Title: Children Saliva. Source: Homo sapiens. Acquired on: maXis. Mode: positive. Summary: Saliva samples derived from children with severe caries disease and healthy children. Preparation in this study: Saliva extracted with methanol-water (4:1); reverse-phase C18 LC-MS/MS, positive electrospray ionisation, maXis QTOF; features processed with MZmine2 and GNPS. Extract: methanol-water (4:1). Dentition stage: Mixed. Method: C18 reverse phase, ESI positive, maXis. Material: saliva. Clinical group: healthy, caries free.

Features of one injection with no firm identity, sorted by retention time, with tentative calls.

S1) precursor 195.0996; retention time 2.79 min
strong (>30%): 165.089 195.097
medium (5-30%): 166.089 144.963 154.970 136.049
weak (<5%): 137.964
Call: Neutral losses: CH2O to 165.089. Ion formula probably C9H16NaO3+. A better scan would help confirm this.

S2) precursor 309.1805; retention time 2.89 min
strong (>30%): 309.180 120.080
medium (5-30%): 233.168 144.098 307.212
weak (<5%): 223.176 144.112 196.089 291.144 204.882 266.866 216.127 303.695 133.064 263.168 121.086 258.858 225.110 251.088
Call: Tentatively Bestatin, CC(C)CC(NC(=O)C(O)C(N)Cc1ccccc1)C(=O)O or a related isomer (C16H24N2O4, [M+H]+).
Chance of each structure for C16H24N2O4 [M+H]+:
44% Bestatin, CC(C)CC(NC(=O)C(O)C(N)Cc1ccccc1)C(=O)O
56% other

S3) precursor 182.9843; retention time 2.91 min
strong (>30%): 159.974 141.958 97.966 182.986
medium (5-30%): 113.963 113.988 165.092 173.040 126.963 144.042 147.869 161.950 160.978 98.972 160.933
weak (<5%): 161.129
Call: Reads as inorganic or metal-containing ion.
